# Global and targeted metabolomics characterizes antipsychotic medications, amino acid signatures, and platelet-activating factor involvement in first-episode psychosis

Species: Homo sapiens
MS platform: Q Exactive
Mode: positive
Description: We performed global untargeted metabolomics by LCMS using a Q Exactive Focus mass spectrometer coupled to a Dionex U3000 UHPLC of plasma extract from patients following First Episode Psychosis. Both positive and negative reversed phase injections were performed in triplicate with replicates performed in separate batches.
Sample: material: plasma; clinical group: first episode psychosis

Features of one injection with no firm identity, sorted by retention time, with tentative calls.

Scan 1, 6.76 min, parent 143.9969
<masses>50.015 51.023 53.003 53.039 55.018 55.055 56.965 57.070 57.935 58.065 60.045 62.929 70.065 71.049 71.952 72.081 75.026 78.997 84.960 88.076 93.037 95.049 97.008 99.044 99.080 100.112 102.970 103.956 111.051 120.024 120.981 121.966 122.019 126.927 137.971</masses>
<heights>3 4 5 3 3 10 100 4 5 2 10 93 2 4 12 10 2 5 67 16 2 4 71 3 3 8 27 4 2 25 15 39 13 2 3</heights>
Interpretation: Likely inorganic or metal-containing ion. A better scan would help confirm this. Estimated probability 0.78.

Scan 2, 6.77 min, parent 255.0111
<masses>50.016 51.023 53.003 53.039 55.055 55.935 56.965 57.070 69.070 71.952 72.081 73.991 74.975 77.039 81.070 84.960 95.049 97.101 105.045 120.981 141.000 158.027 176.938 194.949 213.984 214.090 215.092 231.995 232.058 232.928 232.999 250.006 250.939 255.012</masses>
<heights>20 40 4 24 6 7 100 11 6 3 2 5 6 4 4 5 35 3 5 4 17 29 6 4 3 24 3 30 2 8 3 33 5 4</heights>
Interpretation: By mass alone: 53.039 C4H5+, 51.023 C4H3+.

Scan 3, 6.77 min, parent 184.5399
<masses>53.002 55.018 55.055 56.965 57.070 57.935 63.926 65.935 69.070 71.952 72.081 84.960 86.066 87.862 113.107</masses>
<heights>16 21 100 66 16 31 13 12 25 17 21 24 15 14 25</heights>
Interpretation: Not annotated.

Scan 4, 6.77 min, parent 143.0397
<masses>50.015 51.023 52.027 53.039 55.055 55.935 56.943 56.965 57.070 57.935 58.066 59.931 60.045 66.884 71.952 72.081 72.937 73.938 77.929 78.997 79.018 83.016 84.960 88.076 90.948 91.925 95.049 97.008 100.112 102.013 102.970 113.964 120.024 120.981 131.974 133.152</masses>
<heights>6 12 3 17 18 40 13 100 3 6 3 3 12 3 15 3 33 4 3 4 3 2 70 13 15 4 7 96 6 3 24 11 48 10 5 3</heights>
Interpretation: Not annotated.

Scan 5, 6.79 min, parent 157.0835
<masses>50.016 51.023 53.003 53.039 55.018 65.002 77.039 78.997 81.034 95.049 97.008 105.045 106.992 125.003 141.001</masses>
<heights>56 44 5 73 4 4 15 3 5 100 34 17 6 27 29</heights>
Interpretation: Ion formula probably C6H14NaO3+. The call may need more than this one scan.

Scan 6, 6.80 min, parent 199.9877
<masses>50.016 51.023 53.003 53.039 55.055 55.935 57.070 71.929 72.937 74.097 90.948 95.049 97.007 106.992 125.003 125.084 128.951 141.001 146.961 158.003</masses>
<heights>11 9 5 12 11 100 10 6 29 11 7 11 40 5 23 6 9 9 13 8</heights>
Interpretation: Probably not a sample metabolite as such: iron adduct ion, FeC5H8N2O3+. Estimated probability 0.50.

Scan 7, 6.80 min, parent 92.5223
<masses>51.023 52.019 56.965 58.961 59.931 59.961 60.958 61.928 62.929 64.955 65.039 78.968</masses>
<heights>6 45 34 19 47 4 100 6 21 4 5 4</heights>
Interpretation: No annotation.

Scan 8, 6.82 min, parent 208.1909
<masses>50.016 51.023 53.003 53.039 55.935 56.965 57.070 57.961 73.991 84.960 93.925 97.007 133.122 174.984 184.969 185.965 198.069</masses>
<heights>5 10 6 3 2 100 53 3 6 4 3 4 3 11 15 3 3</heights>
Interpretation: Unknown.
